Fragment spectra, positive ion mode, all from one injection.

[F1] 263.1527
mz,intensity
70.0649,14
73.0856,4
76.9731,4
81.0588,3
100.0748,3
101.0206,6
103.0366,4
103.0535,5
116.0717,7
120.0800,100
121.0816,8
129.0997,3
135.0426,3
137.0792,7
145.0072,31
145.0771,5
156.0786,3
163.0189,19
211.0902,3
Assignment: Small ions: 120.0800 C8H10N+, 103.0535 C8H7+, 70.0649 C4H8N+. Observed at 1.9 min.

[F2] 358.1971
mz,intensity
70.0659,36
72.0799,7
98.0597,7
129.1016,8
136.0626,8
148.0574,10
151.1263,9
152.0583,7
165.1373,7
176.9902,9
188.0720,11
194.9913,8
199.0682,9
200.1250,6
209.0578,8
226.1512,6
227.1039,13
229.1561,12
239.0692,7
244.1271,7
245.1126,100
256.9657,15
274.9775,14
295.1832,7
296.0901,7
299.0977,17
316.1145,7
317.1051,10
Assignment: Losses from the precursor: C5H7NO3 to 229.1561. Best ion formula, uncertain: C16H28N3O6+. This scan alone may not settle the call. Confidence 0.72. Observed at 1.2 min.
Chance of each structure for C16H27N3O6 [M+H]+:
Ile-Pro-Glu, CCC(C)C(N)C(=O)N1CCCC1C(=O)NC(CCC(=O)O)C(=O)O 0.08
Leu-Pro-Glu, CC(C)CC(N)C(=O)N1CCCC1C(=O)NC(CCC(=O)O)C(=O)O 0.05
CCC(C)C(N)C(=O)N1CCCC1C(=O)NC(C(=O)O)C(C)C(=O)O (in silico) 0.04
other 0.83

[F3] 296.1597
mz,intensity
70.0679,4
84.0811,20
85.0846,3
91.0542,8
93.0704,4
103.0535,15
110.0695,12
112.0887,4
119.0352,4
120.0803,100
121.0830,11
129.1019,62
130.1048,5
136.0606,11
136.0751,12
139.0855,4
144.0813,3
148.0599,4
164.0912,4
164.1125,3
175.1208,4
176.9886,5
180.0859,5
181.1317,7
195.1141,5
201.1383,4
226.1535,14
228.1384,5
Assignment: Best ion formula, uncertain: C14H22N3O4+. This scan alone may not settle the call. Confidence 0.61. Observed at 2.0 min.

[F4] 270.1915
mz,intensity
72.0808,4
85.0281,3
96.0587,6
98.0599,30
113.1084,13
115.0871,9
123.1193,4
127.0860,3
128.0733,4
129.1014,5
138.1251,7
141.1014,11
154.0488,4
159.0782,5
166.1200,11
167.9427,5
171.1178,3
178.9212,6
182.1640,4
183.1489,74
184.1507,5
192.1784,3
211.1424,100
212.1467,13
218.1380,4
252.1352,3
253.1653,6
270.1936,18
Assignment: Main product ions: 211.1424 C11H19N2O2+, 183.1489 C10H19N2O+, 98.0599 C5H8NO+. Tentatively cyclo(L-Leu-Arg), CC(C)CC1NC(=O)C(CCCNC(=N)N)NC1=O or a related isomer (C12H23N5O2, [M+H]+). Likely class: Carboxylic acids and derivatives. Confidence 0.59. Observed at 1.0 min.
Chance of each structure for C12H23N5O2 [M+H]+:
cyclo(L-Leu-Arg), CC(C)CC1NC(=O)C(CCCNC(=N)N)NC1=O 0.59
CCC(C)C1NC(=O)C(CCCNC(=N)N)NC1=O (in silico) 0.05
other 0.36

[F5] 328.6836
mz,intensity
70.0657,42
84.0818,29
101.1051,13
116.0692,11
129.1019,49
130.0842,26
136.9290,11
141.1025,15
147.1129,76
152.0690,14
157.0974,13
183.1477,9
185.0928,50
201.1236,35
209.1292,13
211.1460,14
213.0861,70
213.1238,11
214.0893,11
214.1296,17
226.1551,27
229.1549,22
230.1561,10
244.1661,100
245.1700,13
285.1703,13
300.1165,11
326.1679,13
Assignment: No annotation. Observed at 2.0 min.

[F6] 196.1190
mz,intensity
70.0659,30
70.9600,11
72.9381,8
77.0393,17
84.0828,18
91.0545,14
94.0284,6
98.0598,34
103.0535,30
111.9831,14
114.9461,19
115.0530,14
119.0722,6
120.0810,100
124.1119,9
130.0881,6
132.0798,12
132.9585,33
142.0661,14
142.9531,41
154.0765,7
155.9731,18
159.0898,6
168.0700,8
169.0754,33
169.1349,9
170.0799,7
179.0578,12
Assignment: Small ions: 124.1119 C8H14N+, 120.0810 C8H10N+. Observed at 1.0 min.

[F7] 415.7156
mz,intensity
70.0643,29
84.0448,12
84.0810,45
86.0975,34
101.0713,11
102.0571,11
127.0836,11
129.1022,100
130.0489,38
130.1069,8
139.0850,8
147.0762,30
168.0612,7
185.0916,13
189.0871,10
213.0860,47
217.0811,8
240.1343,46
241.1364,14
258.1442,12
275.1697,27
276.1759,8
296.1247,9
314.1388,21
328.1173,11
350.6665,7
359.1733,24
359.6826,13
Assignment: Small ions: 147.0762 C5H11N2O3+, 130.0489 C5H8NO3+, 129.1022 C6H13N2O+, 84.0810 C5H10N+, 70.0643 C4H8N+. Observed at 1.7 min.

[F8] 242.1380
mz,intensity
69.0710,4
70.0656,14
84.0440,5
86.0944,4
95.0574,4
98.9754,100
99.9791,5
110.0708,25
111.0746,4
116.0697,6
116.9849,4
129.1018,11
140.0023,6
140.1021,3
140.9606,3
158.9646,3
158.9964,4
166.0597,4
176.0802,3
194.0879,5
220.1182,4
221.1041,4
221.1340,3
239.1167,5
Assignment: Small ions: 116.0697 C5H10NO2+, 110.0708 C5H8N3+, 70.0656 C4H8N+. Observed at 1.9 min.

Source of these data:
Organism: Pseudomonas aeruginosa
Mass spectrometer: impact
Preparation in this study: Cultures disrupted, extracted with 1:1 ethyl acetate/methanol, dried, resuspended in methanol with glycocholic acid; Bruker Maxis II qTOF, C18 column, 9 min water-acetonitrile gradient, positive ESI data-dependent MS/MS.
Sample metadata: porcine gastric mucin % w/v: 1; time: 72 h; strain: PAO1; medium: Cordwell artificial sputum medium; setting: static 24-well plate, 37 C
Project: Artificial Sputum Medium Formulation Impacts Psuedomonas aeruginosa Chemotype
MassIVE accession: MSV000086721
